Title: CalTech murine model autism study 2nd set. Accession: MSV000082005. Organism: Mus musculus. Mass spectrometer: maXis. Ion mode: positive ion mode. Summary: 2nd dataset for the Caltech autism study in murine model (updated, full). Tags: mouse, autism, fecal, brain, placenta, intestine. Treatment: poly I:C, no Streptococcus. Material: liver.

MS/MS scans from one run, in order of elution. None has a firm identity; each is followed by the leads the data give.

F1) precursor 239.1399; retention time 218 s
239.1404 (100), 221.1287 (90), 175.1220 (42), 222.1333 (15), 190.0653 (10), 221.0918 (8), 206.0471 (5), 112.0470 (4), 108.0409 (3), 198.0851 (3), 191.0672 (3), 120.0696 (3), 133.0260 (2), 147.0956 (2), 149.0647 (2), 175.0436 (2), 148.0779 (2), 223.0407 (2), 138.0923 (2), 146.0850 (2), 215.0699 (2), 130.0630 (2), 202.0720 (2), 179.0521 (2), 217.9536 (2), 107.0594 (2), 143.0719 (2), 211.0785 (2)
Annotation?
Ion formula C12H19N2O3+; adduct and structure open. A better scan would help confirm this.
Annotated peaks: 221.1287 C12H17N2O2+; 239.1404 C12H19N2O3+ precursor

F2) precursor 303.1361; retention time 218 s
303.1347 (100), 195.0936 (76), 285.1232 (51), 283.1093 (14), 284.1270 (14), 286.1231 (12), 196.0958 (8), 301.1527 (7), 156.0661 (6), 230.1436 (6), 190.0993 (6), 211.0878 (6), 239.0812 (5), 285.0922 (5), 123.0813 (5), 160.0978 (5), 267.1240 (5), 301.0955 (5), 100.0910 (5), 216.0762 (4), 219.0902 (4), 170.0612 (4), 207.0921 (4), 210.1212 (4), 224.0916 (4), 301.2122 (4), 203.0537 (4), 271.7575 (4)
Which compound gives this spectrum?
Ion formula probably C16H19N2O4+. A better scan would help confirm this.

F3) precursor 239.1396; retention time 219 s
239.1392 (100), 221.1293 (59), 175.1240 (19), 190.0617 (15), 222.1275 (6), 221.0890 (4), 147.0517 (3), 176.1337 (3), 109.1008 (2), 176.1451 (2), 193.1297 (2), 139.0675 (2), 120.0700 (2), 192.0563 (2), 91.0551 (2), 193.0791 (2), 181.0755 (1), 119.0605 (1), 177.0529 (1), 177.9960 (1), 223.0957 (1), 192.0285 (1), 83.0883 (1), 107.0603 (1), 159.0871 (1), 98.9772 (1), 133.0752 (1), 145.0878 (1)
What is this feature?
C12H19N2O3+; most likely C12H18N2O3 as [M+H]+. No structure assigned. A better scan would help confirm this.
Annotated peaks: 175.1240 C11H15N2+; 221.1293 C12H17N2O2+; 239.1392 C12H19N2O3+ precursor

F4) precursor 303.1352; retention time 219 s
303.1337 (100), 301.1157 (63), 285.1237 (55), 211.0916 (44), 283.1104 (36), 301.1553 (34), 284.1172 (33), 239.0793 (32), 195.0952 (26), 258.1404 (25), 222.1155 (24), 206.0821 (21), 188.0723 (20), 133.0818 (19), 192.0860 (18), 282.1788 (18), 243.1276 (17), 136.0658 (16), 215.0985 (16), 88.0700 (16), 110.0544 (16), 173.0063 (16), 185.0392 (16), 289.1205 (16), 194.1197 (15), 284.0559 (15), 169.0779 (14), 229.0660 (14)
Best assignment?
Ion formula probably C16H19N2O4+. A better scan would help confirm this.

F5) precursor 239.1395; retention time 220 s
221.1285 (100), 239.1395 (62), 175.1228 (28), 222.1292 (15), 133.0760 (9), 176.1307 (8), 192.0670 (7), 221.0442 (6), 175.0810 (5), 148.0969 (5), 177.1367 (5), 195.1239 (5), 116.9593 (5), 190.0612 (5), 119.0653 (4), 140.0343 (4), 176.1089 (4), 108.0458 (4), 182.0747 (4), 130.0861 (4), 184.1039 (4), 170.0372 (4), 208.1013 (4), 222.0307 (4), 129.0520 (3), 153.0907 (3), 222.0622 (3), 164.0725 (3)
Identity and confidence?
Ion formula probably C12H19N2O3+.
Annotated peaks: 133.0760 C8H9N2+; 148.0969 C6H14NO3+; 175.1228 C11H15N2+; 221.1285 C12H17N2O2+; 239.1395 C12H19N2O3+ precursor

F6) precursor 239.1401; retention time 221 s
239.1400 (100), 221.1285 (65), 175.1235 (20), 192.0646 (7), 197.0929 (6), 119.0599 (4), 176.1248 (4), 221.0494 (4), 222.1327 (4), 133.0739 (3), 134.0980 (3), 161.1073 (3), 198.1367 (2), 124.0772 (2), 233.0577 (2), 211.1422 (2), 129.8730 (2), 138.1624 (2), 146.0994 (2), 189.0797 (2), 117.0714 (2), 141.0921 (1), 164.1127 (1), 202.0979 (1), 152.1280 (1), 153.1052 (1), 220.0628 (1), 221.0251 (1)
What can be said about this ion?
C12H19N2O3+; most likely C12H18N2O3 as [M+H]+. No structure assigned.
Annotated peaks: 119.0599 C7H7N2+; 161.1073 C10H13N2+; 175.1235 C11H15N2+; 197.0929 C9H13N2O3+; 221.1285 C12H17N2O2+; 239.1400 C12H19N2O3+ precursor

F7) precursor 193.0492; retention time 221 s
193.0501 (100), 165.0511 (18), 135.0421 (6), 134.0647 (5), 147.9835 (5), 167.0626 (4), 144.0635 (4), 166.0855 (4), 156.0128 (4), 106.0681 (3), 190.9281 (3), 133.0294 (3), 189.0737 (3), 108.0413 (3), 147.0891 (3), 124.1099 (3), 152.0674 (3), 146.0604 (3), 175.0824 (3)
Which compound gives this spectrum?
Ion formula probably C10H9O4+. A better scan would help confirm this.

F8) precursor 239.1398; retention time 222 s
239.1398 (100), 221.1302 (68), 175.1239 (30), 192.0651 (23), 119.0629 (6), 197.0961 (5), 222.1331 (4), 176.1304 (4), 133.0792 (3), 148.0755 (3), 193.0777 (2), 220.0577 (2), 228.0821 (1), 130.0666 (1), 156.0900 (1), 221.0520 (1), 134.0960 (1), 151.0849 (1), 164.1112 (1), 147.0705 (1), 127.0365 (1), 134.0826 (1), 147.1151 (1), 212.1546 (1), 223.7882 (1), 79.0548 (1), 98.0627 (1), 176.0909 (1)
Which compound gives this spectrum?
Ion formula probably C12H19N2O3+. A better scan would help confirm this.
Annotated peaks: 175.1239 C11H15N2+; 221.1302 C12H17N2O2+; 239.1398 C12H19N2O3+ precursor

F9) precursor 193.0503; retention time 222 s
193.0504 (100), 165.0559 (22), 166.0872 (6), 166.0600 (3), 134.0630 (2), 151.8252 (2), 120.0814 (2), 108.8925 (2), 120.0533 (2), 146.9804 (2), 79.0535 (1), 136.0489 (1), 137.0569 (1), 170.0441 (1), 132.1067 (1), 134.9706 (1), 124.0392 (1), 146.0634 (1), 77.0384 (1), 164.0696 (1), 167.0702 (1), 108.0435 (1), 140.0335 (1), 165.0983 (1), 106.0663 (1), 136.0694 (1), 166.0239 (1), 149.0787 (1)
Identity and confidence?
C10H9O4+; most likely C10H8O4 as [M+H]+. No structure assigned.
Annotated peaks: 77.0384 C6H5+; 79.0535 C6H7+; 165.0559 C9H9O3+; 193.0504 C10H9O4+ precursor
Ranked candidates for C10H8O4 [M+H]+: 5-methoxy-6-methyl-1-benzofuran-4,7-dione, COC1=C(C)C(=O)c2occc2C1=O: 0.09; 4,6-dihydroxy-3-methyl-1-benzofuran-2-carbaldehyde, Cc1c(C=O)oc2cc(O)cc(O)c12: 0.04; Penicifuran C, Cc1oc2c(O)cc(O)cc2c1C=O: 0.03; something else: 0.84

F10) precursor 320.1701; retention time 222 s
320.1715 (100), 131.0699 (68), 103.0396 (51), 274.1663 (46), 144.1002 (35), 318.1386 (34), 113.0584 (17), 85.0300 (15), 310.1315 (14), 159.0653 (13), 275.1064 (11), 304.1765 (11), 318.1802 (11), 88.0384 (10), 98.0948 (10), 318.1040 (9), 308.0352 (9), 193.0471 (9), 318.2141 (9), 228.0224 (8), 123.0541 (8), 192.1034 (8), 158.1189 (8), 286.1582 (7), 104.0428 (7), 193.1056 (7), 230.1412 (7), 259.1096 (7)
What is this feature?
Ion formula C14H26NO7+; adduct and structure open. A better scan would help confirm this.

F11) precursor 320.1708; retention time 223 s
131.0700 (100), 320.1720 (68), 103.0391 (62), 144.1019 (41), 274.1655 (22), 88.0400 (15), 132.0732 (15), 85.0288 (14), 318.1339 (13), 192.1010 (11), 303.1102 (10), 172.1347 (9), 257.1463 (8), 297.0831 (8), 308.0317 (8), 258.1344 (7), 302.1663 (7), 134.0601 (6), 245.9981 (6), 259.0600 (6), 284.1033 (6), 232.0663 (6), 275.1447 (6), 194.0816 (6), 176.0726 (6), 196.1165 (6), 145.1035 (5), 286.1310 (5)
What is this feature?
C14H26NO7+; most likely C14H25NO7 as [M+H]+. No structure assigned. Class: Fatty Acyls.
Annotated peaks: 85.0288 C4H5O2+; 88.0400 C3H6NO2+; 103.0391 C4H7O3+; 131.0700 C6H11O3+; 134.0601 C8H8NO+; 144.1019 C7H14NO2+; 258.1344 C12H20NO5+; 274.1655 C13H24NO5+; 320.1720 C14H26NO7+ precursor

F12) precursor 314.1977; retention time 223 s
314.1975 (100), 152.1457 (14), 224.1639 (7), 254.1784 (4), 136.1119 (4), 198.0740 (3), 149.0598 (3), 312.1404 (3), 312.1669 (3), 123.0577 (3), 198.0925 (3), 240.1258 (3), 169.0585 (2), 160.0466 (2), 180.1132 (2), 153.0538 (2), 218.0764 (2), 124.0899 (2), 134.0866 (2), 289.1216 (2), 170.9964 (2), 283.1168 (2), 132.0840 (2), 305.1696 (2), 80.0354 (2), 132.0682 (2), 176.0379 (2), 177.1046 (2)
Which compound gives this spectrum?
Mass differences fit C6H10O5 to 152.1457. Fragments with one fitting formula: 136.1119 C9H14N+.

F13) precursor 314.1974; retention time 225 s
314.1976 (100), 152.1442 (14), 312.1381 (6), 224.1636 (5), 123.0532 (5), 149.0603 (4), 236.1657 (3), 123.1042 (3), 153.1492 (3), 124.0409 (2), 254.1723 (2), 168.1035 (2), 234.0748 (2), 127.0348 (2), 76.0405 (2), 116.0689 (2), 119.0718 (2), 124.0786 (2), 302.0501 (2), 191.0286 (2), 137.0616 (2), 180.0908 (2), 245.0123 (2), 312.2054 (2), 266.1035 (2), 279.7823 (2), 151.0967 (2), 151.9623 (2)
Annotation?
Mass differences fit C6H10O5 to 152.1442. Fragments with one fitting formula: 152.1442 C10H18N+, 76.0405 C2H6NO2+.

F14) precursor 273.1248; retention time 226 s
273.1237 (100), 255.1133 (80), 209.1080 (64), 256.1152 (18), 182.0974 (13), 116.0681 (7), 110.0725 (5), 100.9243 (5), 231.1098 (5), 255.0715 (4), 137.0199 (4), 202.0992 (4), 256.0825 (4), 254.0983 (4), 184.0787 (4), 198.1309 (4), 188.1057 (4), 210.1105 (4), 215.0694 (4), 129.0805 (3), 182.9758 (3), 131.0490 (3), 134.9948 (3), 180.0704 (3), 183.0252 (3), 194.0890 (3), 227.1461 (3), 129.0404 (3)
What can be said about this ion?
Ion formula probably C15H17N2O3+.
Annotated peaks: 131.0490 C9H7O+; 182.0974 C13H12N+; 209.1080 C14H13N2+; 255.1133 C15H15N2O2+; 273.1237 C15H17N2O3+ precursor
Ranked candidates for C15H16N2O3 [M+H]+: 2-morpholin-4-yl-5-pyrrol-1-ylbenzoic acid, O=C(O)c1cc(-n2cccc2)ccc1N1CCOCC1: 0.21; something else: 0.79

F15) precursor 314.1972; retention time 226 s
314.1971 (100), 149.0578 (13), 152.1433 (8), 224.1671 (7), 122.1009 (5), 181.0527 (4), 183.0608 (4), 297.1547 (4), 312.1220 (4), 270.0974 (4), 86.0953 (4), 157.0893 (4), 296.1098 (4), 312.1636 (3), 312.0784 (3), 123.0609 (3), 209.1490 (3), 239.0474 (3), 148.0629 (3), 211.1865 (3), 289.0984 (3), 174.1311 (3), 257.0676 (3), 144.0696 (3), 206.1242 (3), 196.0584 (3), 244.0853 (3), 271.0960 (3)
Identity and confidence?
Mass differences fit C6H10O5 to 152.1433. Fragments with one fitting formula: 152.1433 C10H18N+.

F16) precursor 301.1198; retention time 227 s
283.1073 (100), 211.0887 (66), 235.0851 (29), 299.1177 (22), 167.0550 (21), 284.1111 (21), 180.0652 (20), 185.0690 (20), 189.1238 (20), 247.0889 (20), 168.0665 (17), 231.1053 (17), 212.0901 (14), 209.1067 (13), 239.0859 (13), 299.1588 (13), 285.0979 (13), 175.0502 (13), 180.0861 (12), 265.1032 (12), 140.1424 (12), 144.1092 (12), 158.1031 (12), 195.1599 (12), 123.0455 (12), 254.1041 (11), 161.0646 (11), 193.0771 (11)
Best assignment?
Ion formula probably C16H17N2O4+.

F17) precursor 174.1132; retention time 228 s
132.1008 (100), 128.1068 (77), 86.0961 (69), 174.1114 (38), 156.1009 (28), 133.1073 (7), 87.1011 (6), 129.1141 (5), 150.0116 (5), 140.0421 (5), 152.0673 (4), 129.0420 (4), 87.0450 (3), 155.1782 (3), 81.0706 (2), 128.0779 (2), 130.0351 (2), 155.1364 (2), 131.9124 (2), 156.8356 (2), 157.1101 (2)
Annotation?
C8H16NO3+; most likely C8H15NO3 as [M+H]+. No structure assigned. Class: Carboxylic acids and derivatives. A better scan would help confirm this.
Annotated peaks: 86.0961 C5H12N+; 128.1068 C7H14NO+; 174.1114 C8H16NO3+ precursor
Ranked candidates for C8H15NO3 [M+H]+: N-acetyl-l-leucine, CC(=O)NC(CC(C)C)C(=O)O: 0.46; N-Acetyl-allo-isoleucine, CCC(C)C(NC(C)=O)C(=O)O: 0.09; N-acetyl-d-norleucine, CCCCC(NC(C)=O)C(=O)O: 0.03; something else: 0.42

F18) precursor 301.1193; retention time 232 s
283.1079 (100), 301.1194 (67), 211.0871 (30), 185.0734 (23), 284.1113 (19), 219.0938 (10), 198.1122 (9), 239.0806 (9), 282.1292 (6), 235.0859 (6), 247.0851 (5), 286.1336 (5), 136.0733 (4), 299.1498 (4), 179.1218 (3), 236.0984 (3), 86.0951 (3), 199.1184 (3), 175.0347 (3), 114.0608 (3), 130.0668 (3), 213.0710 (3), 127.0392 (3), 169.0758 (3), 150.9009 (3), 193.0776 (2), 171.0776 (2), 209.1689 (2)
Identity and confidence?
C16H17N2O4+; most likely C16H16N2O4 as [M+H]+. No structure assigned. A better scan would help confirm this.
Annotated peaks: 211.0871 C13H11N2O+; 235.0859 C15H11N2O+; 283.1079 C16H15N2O3+; 301.1194 C16H17N2O4+ precursor
Ranked candidates for C16H16N2O4 [M+H]+: 3,4,5-trihydroxy-1-(9H-pyrido[3,4-b]indol-1-yl)pentan-1-one, O=C(CC(O)C(O)CO)c1nccc2c1[nH]c1ccccc12: 0.21; something else: 0.79

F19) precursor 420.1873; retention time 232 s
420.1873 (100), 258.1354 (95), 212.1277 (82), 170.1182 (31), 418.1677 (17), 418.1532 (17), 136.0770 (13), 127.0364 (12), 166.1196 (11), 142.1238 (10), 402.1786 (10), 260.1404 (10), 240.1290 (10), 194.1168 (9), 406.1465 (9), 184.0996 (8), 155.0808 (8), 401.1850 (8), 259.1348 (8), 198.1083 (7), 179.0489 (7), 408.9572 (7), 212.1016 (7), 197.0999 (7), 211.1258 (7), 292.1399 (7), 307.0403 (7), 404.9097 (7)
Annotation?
Ion formula probably C18H30NO10+.
Annotated peaks: 142.1238 C8H16NO+; 170.1182 C9H16NO2+; 179.0489 C13H7O+; 212.1277 C11H18NO3+; 258.1354 C12H20NO5+; 259.1348 C16H19O3+; 292.1399 C12H22NO7+; 402.1786 C18H28NO9+; 420.1873 C18H30NO10+ precursor
